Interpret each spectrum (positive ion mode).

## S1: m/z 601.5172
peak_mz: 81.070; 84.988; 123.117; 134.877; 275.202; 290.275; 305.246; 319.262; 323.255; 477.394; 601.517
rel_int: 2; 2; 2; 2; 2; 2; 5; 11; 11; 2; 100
assignment: C6H9+; -; C9H15+; -; C18H27O2+; -; C18H34NaO2+; C19H36NaO2+; -; -; precursor
Best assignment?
Tentative composition C37H70NaO4+. Confidence 0.73. Retention 463 s.

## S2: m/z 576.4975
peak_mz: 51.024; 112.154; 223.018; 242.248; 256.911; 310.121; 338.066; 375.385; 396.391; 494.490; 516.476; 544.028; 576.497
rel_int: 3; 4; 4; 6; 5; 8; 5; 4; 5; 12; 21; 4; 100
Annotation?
The ion is C34H67NNaO4+. This ion alone may not settle the call. Retention 490 s.

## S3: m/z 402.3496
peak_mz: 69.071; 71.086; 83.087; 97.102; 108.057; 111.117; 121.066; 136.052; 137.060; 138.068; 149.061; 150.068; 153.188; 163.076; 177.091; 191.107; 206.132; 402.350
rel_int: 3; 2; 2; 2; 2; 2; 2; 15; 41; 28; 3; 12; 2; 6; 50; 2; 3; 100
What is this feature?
Tentative formulas, best first: C23H49NO2P+, score 0.12. Retention 466 s.

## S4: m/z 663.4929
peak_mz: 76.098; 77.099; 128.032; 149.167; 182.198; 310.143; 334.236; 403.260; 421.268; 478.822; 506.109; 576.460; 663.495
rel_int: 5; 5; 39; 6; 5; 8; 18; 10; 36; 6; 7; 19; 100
assignment: -; -; C3H7NNaO3+; -; -; -; C18H33NNaO3+; -; C21H38N2NaO5+; -; -; C33H63NNaO5+ (loss of C3H5NO2); precursor
Best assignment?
[M+Na]+ of C36H68N2O7; a weak lead is Topostin D (D640), CCCCCCCCCCCCCC(CC(=O)NCC(=O)NC(CO)C(=O)O)OC(=O)CCCCCCCCCCCC(C)C or something close to it. Confidence 0.52. Retention 466 s.
Chance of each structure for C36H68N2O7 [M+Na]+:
  30% CC(C)CCCCCCCCCCCC(=O)OC(CCCCCCCCCCC(C)C)CC(=O)NCC(=O)NC(CO)C(=O)O
  10% Topostin D (D640), CCCCCCCCCCCCCC(CC(=O)NCC(=O)NC(CO)C(=O)O)OC(=O)CCCCCCCCCCCC(C)C
  8% NAGlySer 15:0/16:0, CCCCCCCCCCCCCCC(=O)OC(CCCCCCCC)CCCCCCC(=O)NCC(=O)NC(CO)C(=O)O
  52% other

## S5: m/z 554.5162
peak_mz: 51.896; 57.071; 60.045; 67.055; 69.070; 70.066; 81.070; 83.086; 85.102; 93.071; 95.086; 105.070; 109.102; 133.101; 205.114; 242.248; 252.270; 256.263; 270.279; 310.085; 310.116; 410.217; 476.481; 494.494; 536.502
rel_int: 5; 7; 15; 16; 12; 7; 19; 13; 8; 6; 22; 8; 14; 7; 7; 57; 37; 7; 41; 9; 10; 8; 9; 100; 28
assignment: -; C4H9+; C2H6NO+; C5H7+; C5H9+; C4H8N+; C6H9+; C6H11+; C6H13+; C7H9+; C7H11+; C8H9+; C8H13+; C10H13+; -; C15H32NO+; C17H34N+; C16H34NO+; -; -; -; -; -; C32H64NO2+ (loss of C2H4O2); -
What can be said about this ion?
Likely formula C34H67NO4 ([M+H]+, ion C34H68NO4+). Confidence 0.79. Retention 492 s.

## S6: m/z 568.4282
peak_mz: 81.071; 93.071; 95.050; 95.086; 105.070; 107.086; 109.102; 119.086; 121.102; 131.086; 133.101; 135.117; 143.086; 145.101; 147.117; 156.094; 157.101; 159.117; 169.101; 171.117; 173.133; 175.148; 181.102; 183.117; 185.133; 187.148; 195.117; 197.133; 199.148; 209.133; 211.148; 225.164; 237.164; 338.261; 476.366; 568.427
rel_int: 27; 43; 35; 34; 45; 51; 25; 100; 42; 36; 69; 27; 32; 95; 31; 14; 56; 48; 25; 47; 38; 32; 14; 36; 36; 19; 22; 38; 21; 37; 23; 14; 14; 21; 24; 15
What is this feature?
Tentative formulas, best first: C36H59NO2P+, score 0.16. Low-mass fragments fit 173.133 C13H17+, 171.117 C13H15+, 169.101 C13H13+, 159.117 C12H15+, 157.101 C12H13+, 147.117 C11H15+, 145.101 C11H13+, 143.086 C11H11+, 135.117 C10H15+, 133.101 C10H13+, 131.086 C10H11+, 121.102 C9H13+, 119.086 C9H11+, 109.102 C8H13+, 107.086 C8H11+, 105.070 C8H9+, 95.086 C7H11+, 95.050 C6H7O+, 93.071 C7H9+, 81.071 C6H9+. Retention 440 s.

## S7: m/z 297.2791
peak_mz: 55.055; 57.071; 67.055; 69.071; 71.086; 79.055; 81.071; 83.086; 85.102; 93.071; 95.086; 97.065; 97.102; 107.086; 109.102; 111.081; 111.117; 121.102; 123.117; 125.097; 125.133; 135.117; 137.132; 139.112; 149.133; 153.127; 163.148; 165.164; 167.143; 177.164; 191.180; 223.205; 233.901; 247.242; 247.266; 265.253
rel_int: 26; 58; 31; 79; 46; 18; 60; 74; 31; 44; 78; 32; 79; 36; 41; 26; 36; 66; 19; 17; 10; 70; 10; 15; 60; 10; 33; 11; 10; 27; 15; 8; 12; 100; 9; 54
assignment: C4H7+; C4H9+; C5H7+; C5H9+; C5H11+; C6H7+; C6H9+; C6H11+; C6H13+; C7H9+; C7H11+; C6H9O+; C7H13+; C8H11+ (loss of C11H26O2); C8H13+ (loss of C11H24O2); C7H11O+ (loss of C12H26O); C8H15+ (loss of C11H22O2); C9H13+ (loss of C10H24O2); C9H15+ (loss of C10H22O2); C8H13O+ (loss of C11H24O); C9H17+ (loss of C10H20O2); C10H15+ (loss of C9H22O2); C10H17+ (loss of C9H20O2); C9H15O+ (loss of C10H22O); C11H17+ (loss of C8H20O2); C10H17O+ (loss of C9H20O); C12H19+ (loss of C7H18O2); C12H21+ (loss of C7H16O2); C11H19O+ (loss of C8H18O); -; -; -; -; C18H31+ (loss of CH6O2); -; C18H33O+ (loss of CH4O)
What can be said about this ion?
A weak lead: FA 18:1 methyl ester, C19H36O2, [M+H]+. Confidence 0.65. Retention 463 s.

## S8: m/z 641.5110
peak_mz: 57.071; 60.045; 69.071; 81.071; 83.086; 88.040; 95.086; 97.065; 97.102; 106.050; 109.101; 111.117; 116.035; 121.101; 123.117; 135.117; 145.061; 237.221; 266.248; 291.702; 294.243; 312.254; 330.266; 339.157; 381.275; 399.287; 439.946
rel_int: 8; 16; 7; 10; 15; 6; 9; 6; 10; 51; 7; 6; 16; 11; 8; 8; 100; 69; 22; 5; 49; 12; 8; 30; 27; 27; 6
assignment: C4H9+; C2H6NO+; C5H9+; C6H9+; C6H11+; C3H6NO2+; C7H11+; C6H9O+; C7H13+; C3H8NO3+; C8H13+; C8H15+; C4H6NO3+; C9H13+; C9H15+; C10H15+; C5H9N2O3+; C16H29O+; C17H32NO+; -; C18H32NO2+; C18H34NO3+; C18H36NO4+; -; C21H37N2O4+; C21H39N2O5+; -
What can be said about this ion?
Likely formula C36H68N2O7 ([M+H]+, ion C36H69N2O7+). Confidence 0.98. Retention 467 s.
Chance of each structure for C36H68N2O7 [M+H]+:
  10% CC(C)CCCCCCCCCCCC(=O)OC(CCCCCCCCCCC(C)C)CC(=O)NCC(=O)NC(CO)C(=O)O
  8% Topostin D (D640), CCCCCCCCCCCCCC(CC(=O)NCC(=O)NC(CO)C(=O)O)OC(=O)CCCCCCCCCCCC(C)C
  82% other

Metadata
Source: Homo sapiens
Instrument: Q Exactive
Treatment: anti-inflammatory diet
Clinical group: rheumatoid arthritis
Material: feces
Method: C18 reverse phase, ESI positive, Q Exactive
Extract: methanol-water (1:1)
Time: visit T3
Dataset: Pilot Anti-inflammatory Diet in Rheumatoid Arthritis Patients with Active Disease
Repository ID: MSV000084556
